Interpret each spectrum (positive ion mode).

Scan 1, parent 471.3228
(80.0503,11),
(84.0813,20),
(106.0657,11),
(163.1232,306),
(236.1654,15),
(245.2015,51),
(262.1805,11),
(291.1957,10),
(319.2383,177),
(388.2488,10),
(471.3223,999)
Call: Low-mass fragments fit 163.1232 C10H15N2+, 84.0813 C5H10N+. Candidate ion formulas, none certain: C28H43N2O4+ (score 0.26, explains 94%). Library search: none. Observed at 268 s.

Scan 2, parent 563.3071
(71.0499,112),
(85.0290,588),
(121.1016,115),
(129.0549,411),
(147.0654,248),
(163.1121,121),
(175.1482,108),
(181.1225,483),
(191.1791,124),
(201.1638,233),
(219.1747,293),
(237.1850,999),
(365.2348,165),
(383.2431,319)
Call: C27H47O12+; most likely C27H46O12 as [M+H]+. No structure assigned. Observed at 271 s.
Peak assignments: 71.0499 C4H7O+; 85.0290 C4H5O2+; 121.1016 C9H13+; 129.0549 C6H9O3+; 147.0654 C6H11O4+; 163.1121 C11H15O+; 175.1482 C13H19+; 181.1225 C11H17O2+; 201.1638 C15H21+; 219.1747 C15H23O+; 237.1850 C15H25O2+; 365.2348 C21H33O5+; 383.2431 C21H35O6+

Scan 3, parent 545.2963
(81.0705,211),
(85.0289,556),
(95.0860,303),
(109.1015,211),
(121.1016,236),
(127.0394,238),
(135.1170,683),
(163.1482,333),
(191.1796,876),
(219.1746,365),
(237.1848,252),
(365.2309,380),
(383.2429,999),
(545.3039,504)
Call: Candidate ion formulas, none certain: C27H45O11+ (score 0.80, explains 94%). If right, neutral C27H44O11, [M+H]+. Under C27H45O11+: assigned ions: 383.2429 C21H35O6+, 237.1848 C15H25O2+, 219.1746 C15H23O+, 191.1796 C14H23+, 163.1482 C12H19+, 135.1170 C10H15+, 127.0394 C6H7O3+, 121.1016 C9H13+, 109.1015 C8H13+, 95.0860 C7H11+, 85.0289 C4H5O2+, 81.0705 C6H9+. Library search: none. Observed at 272 s.

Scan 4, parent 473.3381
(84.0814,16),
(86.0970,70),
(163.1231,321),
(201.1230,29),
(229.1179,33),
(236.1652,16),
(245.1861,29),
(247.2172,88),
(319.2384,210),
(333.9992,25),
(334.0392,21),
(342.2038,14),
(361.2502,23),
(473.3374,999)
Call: Low-mass fragments fit 163.1231 C10H15N2+, 86.0970 C5H12N+, 84.0814 C5H10N+. Possible markers: 86.0970 (leucine or isoleucine immonium). Candidate ion formulas, none certain: C28H45N2O4+ (score 0.41, explains 65%). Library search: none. Observed at 277 s.

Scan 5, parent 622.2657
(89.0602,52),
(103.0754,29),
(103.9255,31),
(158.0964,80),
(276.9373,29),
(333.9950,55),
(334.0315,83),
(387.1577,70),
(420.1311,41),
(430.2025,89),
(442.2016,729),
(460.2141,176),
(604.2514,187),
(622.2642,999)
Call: Mass differences fit C6H10O5 to 460.2141. Low-mass fragments fit 158.0964 C11H12N+, 89.0602 C4H9O2+. Formula: undetermined. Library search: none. Observed at 278 s.

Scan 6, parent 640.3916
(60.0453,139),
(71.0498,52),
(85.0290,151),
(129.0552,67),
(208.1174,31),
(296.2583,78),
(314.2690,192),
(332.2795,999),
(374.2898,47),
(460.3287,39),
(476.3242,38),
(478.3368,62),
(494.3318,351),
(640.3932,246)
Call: Best ion formula, uncertain: C31H54N5O9+. Another ion of the same compound would help confirm this. Observed at 287 s.
Peak assignments: 60.0453 C2H6NO+; 71.0498 C4H7O+; 85.0290 C4H5O2+; 129.0552 C6H9O3+; 640.3932 C31H54N5O9+ (precursor)

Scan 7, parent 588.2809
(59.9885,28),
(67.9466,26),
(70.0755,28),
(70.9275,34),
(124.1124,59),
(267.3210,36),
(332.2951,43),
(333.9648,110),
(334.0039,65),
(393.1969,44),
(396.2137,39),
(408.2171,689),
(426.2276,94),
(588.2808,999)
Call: Low-mass fragments fit 124.1124 C8H14N+. Candidate ion formulas, none certain: C31H42NO10+ (score 0.28, explains 52%). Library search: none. Observed at 288 s.

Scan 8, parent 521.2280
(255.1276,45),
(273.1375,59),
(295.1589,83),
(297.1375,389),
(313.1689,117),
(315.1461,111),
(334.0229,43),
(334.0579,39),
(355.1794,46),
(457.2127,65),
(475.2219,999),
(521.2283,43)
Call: Candidate ion formulas, none certain: C21H37N4O9S+ (score 0.09, explains 83%). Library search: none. Observed at 299 s.

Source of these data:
Organism: Nicotiana tabacum
MS platform: Orbitrap Fusion
Setting: botanical garden, adult live plants
Material: leaf
Project: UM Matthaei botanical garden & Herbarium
